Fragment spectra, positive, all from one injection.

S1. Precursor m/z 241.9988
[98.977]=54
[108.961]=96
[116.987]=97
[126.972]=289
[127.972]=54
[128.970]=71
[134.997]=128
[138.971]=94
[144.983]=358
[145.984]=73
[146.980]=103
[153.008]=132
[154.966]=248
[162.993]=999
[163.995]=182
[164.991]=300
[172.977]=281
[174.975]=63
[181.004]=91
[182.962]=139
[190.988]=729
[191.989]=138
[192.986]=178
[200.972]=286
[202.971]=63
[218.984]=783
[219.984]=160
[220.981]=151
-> Reads as inorganic or metal-containing ion. (p = 0.80). RT = 0.2 min

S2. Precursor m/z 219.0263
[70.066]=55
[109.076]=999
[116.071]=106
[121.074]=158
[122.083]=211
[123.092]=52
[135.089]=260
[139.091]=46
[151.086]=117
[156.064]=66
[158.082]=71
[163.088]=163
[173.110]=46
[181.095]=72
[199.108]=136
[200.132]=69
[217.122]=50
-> No confident match or formula. RT = 0.3 min

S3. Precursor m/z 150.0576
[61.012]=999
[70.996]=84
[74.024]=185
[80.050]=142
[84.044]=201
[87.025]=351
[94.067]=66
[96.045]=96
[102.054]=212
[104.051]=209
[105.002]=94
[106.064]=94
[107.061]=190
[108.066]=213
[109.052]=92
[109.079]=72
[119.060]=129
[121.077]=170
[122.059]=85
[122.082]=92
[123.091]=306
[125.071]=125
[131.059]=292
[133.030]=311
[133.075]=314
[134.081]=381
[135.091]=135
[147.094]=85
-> The ion is C5H12NO2S+. Some main peaks are unassigned, so the spectrum may be mixed. RT = 0.3 min

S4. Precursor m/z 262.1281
[81.033]=36
[84.044]=45 C4H6NO+ (C7H14O5 lost)
[84.081]=33
[86.096]=814 C5H12N+ (C6H8O6 lost)
[87.031]=33
[87.100]=72
[95.060]=37
[112.039]=40
[130.050]=68 C5H8NO3+ (C6H12O3 lost)
[131.055]=49
[132.101]=999 C6H14NO2+ (C5H6O4 lost)
[133.073]=32
[133.105]=85
[137.106]=57
[145.076]=37
[147.091]=55
[159.090]=31
[161.068]=43
[173.107]=30
[174.101]=77
[175.088]=39
[198.113]=80 C10H16NO3+ (CH2O2 + H2O lost)
[200.127]=36
[202.099]=29
[216.123]=160 C10H18NO4+ (CH2O2 lost)
[217.127]=37
[219.112]=30
[244.116]=58 C11H18NO5+ (H2O lost)
-> C11H20NO6+; most likely C11H19NO6 as [M+H]+. No structure assigned. Likely class: Carboxylic acids and derivatives. (p = 0.83). RT = 0.3 min

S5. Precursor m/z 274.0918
[84.044]=351 C4H6NO+ (C7H10O6 lost)
[86.096]=120 C5H12N+ (C6H4O7 lost)
[97.028]=974 C5H5O2+ (C6H11NO5 lost)
[98.097]=118
[109.028]=353 C6H5O2+ (C5H11NO5 lost)
[110.060]=125 C6H8NO+ (C5H8O6 lost)
[110.095]=134 C7H12N+ (C4H4O7 lost)
[114.054]=548 C5H8NO2+ (C6H8O5 lost)
[126.054]=296 C6H8NO2+ (C5H8O5 lost)
[127.039]=171 C6H7O3+ (C5H9NO4 lost)
[130.049]=999 C5H8NO3+ (C6H8O4 lost)
[136.075]=197 C8H10NO+ (C3H6O6 lost)
[138.055]=117 C7H8NO2+ (C4H8O5 lost)
[142.049]=393 C6H8NO3+ (C5H8O4 lost)
[146.060]=145 C9H8NO+ (C2H8O6 lost)
[147.092]=154
[154.048]=433 C7H8NO3+ (C4H8O4 lost)
[164.070]=682 C9H10NO2+ (C2H6O5 lost)
[165.101]=168
[182.083]=142
[192.065]=821 C10H10NO3+ (CH6O4 lost)
[212.127]=271
[230.139]=688
[238.070]=367 C11H12NO5+ (2 H2O lost)
[255.133]=163
[258.133]=133
[272.116]=159
[272.155]=215
-> C11H16NO7+; most likely C11H15NO7 as [M+H]+. No structure assigned. (p = 0.71). RT = 0.3 min.
Ranked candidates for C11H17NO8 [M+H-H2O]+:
- O=C(O)C1CCC(=O)N1CC1(O)OCC(O)C(O)C1O (8%)
- N-Fructosyl pyroglutamate, O=C(O)C1CCC(=O)N1CC1(O)OC(CO)C(O)C1O (7%)
- other (85%)

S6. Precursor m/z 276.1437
[86.060]=148 C4H8NO+ (C8H14O5 lost)
[86.096]=291 C5H12N+ (C7H10O6 lost)
[87.031]=135
[88.039]=95 C3H6NO2+ (C9H16O4 lost)
[97.029]=139 C5H5O2+ (C7H17NO4 lost)
[98.096]=130 C6H12N+ (C6H10O6 lost)
[112.038]=157 C5H6NO2+ (C7H16O4 lost)
[114.054]=120 C5H8NO2+ (C7H14O4 lost)
[128.106]=163 C7H14NO+ (C5H8O5 lost)
[130.048]=123 C5H8NO3+ (C7H14O3 lost)
[132.101]=259 C6H14NO2+ (C6H8O4 lost)
[143.058]=136
[145.073]=203
[146.082]=73
[147.091]=102
[148.096]=84 C6H14NO3+ (C6H8O3 lost)
[154.049]=109
[159.090]=82
[161.068]=353
[170.117]=79 C9H16NO2+ (C3H6O4 lost)
[212.127]=373 C11H18NO3+ (CH2O2 + H2O lost)
[214.144]=84 C11H20NO3+ (CH2O3 lost)
[216.115]=76
[230.138]=999 C11H20NO4+ (CH2O2 lost)
[231.141]=107
[256.144]=77
[258.132]=262 C12H20NO5+ (H2O lost)
[274.150]=115
-> C12H22NO6+; most likely C12H21NO6 as [M+H]+. No structure assigned. Likely class: Carboxylic acids and derivatives. (p = 0.77). RT = 0.4 min

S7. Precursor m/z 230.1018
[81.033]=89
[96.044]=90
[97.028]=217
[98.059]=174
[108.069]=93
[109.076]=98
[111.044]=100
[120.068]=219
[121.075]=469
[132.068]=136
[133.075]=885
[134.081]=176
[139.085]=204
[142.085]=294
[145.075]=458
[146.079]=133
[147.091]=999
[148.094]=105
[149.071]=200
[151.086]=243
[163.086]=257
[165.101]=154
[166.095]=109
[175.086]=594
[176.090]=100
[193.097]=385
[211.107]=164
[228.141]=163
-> Precursor loses C5H8O4 to 98.059. By mass alone: 109.076 C6H9N2+. Tentative formulas, best first: C11H12N5O+, score 0.09. RT = 0.4 min

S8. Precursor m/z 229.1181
[106.065]=92 C7H8N+ (C3H9NO4 lost)
[109.075]=99 C6H9N2+ (C4H8O4 lost)
[121.075]=222 C7H9N2+ (C3H8O4 lost)
[122.082]=324
[123.091]=116 C7H11N2+ (C3H6O4 lost)
[124.075]=118 C7H10NO+ (C3H7NO3 lost)
[133.074]=217 C8H9N2+ (C2H8O4 lost)
[137.106]=411 C8H13N2+ (C2H4O4 lost)
[138.054]=88 C7H8NO2+ (C3H9NO2 lost)
[138.114]=126
[139.086]=102 C7H11N2O+ (C3H6O3 lost)
[141.102]=161 C7H13N2O+ (C3H4O3 lost)
[147.091]=287 C9H11N2+ (CH6O4 lost)
[149.070]=87 C8H9N2O+ (C2H8O3 lost)
[151.088]=102
[151.121]=727 C9H15N2+ (CH2O4 lost)
[163.087]=88
[165.099]=92
[165.138]=128
[166.098]=91
[167.117]=94 C9H15N2O+ (CH2O3 lost)
[175.086]=191 C10H11N2O+ (3 H2O lost)
[181.132]=216
[193.096]=101 C10H13N2O2+ (2 H2O lost)
[193.133]=239
[209.129]=147
[211.146]=150
[227.138]=999
-> C10H17N2O4+; most likely C10H16N2O4 as [M+H]+. No structure assigned. Likely class: Diazines. (p = 0.95). RT = 0.4 min.
Ranked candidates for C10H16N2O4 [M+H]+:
- 1-(5,6-dimethylpyrazin-2-yl)butane-1,2,3,4-tetrol, Cc1ncc(C(O)C(O)C(O)CO)nc1C (11%)
- 1-(5-ethylpyrazin-2-yl)butane-1,2,3,4-tetrol, CCc1cnc(C(O)C(O)C(O)CO)cn1 (5%)
- other (84%)

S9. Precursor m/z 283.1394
[70.065]=86 C4H8N+
[97.076]=221 C5H9N2+ (C7H10N2O4 lost)
[108.043]=212 C6H6NO+ (C6H13N3O3 lost)
[114.102]=999 C5H12N3+ (C7H7NO4 lost)
[115.106]=108
[119.061]=120 C7H7N2+ (C5H12N2O4 lost)
[120.079]=94 C8H10N+ (C4H9N3O4 lost)
[133.075]=127 C8H9N2+ (C4H10N2O4 lost)
[134.095]=322 C9H12N+ (C3H7N3O4 lost)
[135.091]=118 C8H11N2+ (C4H8N2O4 lost)
[136.111]=134 C9H14N+ (C3H5N3O4 lost)
[137.070]=136 C7H9N2O+ (C5H10N2O3 lost)
[138.090]=136 C8H12NO+ (C4H7N3O3 lost)
[153.101]=87 C8H13N2O+ (C4H6N2O3 lost)
[161.106]=281 C10H13N2+ (C2H6N2O4 lost)
[162.091]=219 C10H12NO+ (C2H7N3O3 lost)
[163.087]=90 C9H11N2O+ (C3H8N2O3 lost)
[178.085]=125 C10H12NO2+ (C2H7N3O2 lost)
[180.066]=86 C9H10NO3+ (C3H9N3O lost)
[191.117]=86 C11H15N2O+ (CH4N2O3 lost)
[193.132]=167 C11H17N2O+ (CH2N2O3 lost)
[204.112]=358 C11H14N3O+ (CH5NO3 lost)
[205.097]=452 C11H13N2O2+ (CH6N2O2 lost)
[208.060]=86 C10H10NO4+ (C2H9N3 lost)
[219.111]=95
[248.103]=104 C12H14N3O3+ (H2O + NH3 lost)
[263.138]=85
[281.149]=423
-> C12H19N4O4+; most likely C12H18N4O4 as [M+H]+. No structure assigned. Likely class: Carboxylic acids and derivatives. A better scan would help confirm this. (p = 0.86). RT = 0.5 min

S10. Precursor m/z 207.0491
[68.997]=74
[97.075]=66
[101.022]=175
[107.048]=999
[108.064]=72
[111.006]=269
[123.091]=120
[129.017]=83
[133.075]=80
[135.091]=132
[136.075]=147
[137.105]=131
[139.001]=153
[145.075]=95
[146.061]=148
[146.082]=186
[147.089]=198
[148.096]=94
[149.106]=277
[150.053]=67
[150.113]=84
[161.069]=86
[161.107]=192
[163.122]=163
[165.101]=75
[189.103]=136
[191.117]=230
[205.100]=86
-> C7H11O7+; most likely C7H10O7 as [M+H]+. No structure assigned. Some main peaks are unassigned, so the spectrum may be mixed. RT = 0.5 min

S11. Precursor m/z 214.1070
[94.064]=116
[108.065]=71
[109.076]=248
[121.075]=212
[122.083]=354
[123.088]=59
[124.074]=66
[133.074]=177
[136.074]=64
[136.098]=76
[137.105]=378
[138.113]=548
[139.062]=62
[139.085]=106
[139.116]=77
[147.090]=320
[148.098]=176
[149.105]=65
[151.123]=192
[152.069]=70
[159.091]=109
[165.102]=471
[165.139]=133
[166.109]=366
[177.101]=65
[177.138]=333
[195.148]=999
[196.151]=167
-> By mass alone: 151.123 C9H15N2+, 109.076 C6H9N2+, 108.065 C3H10NO3+. RT = 0.6 min

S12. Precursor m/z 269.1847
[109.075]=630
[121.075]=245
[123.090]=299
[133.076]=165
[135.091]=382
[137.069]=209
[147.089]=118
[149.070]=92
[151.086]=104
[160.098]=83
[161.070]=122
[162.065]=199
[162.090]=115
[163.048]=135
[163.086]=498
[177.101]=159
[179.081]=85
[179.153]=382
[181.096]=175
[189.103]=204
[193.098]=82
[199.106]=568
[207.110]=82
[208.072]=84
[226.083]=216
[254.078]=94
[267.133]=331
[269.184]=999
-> By mass alone: 109.075 C6H9N2+. Tentative formulas, best first: C14H25N2O3+, score 0.26. RT = 0.6 min

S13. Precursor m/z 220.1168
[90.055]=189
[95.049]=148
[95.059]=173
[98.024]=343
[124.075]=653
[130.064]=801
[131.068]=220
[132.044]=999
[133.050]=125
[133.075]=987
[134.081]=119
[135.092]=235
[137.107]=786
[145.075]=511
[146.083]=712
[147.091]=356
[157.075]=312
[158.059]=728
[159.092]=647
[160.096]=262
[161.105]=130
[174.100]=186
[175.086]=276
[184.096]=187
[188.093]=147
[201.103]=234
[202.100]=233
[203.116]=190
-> Likely pantothenic acid, CC(C)(CO)C(O)C(=O)NCCC(=O)O or a close isomer (C9H17NO5, [M+H]+). RT = 0.6 min

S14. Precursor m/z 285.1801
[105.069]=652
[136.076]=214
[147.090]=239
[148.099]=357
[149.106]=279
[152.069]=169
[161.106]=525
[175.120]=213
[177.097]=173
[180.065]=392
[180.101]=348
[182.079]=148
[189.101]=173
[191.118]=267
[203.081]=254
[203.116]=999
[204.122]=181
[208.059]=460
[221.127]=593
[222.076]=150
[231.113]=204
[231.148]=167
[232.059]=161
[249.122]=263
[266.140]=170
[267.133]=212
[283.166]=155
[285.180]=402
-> Precursor loses 3 H2O to 231.148. Tentative formulas, best first: C14H25N2O4+, score 0.76. The first would be C14H24N2O4 as [M+H]+. Under C14H25N2O4+: fragment formulas: 231.148 C14H19N2O+, 221.127 C12H17N2O2+, 203.116 C12H15N2O+, 191.118 C11H15N2O+, 189.101 C11H13N2O+, 182.079 C9H12NO3+, 180.101 C10H14NO2+, 152.069 C8H10NO2+, 149.106 C9H13N2+, 147.090 C9H11N2+, 136.076 C8H10NO+, 105.069 C8H9+. RT = 0.7 min

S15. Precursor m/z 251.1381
[89.038]=32
[107.048]=24
[117.033]=108 C8H5O+ (C5H14N2O2 lost)
[135.043]=328 C8H7O2+ from *C=Cc1ccc(O)c(O)c1
[136.046]=29
[145.027]=198
[163.038]=999 C9H7O3+ caffeoyl acylium
[164.041]=74
-> Likely Caffeoyl putrescin, NCCCCNC(=O)C=Cc1ccc(O)c(O)c1 (C13H18N2O3, [M+H]+). Likely class: Cinnamic acids and derivatives. (p = 0.88). RT = 0.7 min.
Ranked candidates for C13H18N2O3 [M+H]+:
- Caffeoyl putrescin, NCCCCNC(=O)C=Cc1ccc(O)c(O)c1 (88%)
- other (12%)

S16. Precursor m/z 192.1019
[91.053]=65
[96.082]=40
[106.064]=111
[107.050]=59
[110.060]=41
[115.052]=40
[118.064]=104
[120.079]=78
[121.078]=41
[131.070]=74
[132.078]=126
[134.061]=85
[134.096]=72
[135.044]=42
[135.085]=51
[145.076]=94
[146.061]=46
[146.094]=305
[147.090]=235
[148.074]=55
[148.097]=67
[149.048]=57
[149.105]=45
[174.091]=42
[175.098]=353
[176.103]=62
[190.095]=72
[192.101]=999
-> Ion formula probably C11H14NO2+. A better scan would help confirm this. RT = 0.7 min

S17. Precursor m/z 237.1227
[84.080]=64 C5H10N+ (C7H7NO3 lost)
[94.064]=120 C6H8N+ (C6H9NO3 lost)
[106.065]=65 C7H8N+ (C5H9NO3 lost)
[107.059]=82 C6H7N2+ (C6H10O3 lost)
[108.045]=115 C6H6NO+ (C6H11NO2 lost)
[120.080]=142 C8H10N+ (C4H7NO3 lost)
[130.065]=65 C9H8N+ (C3H9NO3 lost)
[132.078]=156
[133.086]=160
[134.095]=108 C9H12N+ (C3H5NO3 lost)
[135.091]=72 C8H11N2+ (C4H6O3 lost)
[143.071]=87
[145.077]=64 C9H9N2+ (C3H8O3 lost)
[146.092]=103
[147.092]=121 C9H11N2+ (C3H6O3 lost)
[148.077]=66
[148.111]=999 C10H14N+ (C2H3NO3 lost)
[149.071]=135 C8H9N2O+ (C4H8O2 lost)
[149.109]=151
[158.094]=105
[160.099]=79
[161.105]=78
[163.121]=100 C10H15N2+ (C2H2O3 lost)
[166.086]=71 C9H12NO2+ (C3H5NO lost)
[175.122]=260 C11H15N2+ (CH2O3 lost)
[176.105]=107 C11H14NO+ (CH3NO2 lost)
[179.118]=100 C10H15N2O+ (C2H2O2 lost)
[235.142]=106
-> C12H17N2O3+; most likely C12H16N2O3 as [M+H]+. No structure assigned. (p = 0.80). RT = 0.7 min

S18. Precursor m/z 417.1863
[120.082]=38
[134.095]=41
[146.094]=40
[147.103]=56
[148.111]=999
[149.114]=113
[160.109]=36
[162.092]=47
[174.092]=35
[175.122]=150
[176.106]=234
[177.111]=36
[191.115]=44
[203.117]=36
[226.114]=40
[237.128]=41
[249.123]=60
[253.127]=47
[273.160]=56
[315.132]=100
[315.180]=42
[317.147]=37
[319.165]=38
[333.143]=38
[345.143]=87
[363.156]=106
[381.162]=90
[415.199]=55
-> Precursor loses 3 H2O to 363.156. Tentative formulas, best first: C18H29N2O9+, score 0.15. RT = 0.7 min

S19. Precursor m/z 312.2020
[121.074]=25
[135.091]=28
[147.091]=49 C9H11N2+ (C5H15N3O3 lost)
[148.097]=31
[161.106]=36
[162.114]=127
[163.122]=606 C10H15N2+ (C4H11N3O3 lost)
[164.124]=67
[175.122]=174 C11H15N2+ (C3H11N3O3 lost)
[189.138]=118 C12H17N2+ (C2H9N3O3 lost)
[191.116]=41 C11H15N2O+ (C3H11N3O2 lost)
[205.133]=108 C12H17N2O+ (C2H9N3O2 lost)
[217.133]=340 C13H17N2O+ (CH9N3O2 lost)
[218.133]=65
[222.170]=125 C11H20N5+ (C3H6O3 lost)
[235.143]=346 C13H19N2O2+ (CH7N3O lost)
[236.145]=44
[253.113]=28
[253.154]=999 C13H21N2O3+ (CH5N3 lost)
[254.157]=124
[259.153]=32
[260.139]=172
[261.142]=26
[270.179]=27
[277.165]=46 C14H21N4O2+ (H2O + NH3 lost)
[278.149]=84
[295.176]=89 C14H23N4O3+ (NH3 lost)
[312.203]=298 precursor
-> Ion formula probably C14H26N5O3+. (p = 0.59). RT = 0.8 min

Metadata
Sample origin: Solanum tuberosum
MS platform: maXis
Preparation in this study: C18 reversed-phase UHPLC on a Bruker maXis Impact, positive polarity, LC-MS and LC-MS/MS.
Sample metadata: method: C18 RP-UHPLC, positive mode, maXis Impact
Dataset: Food potato 2018
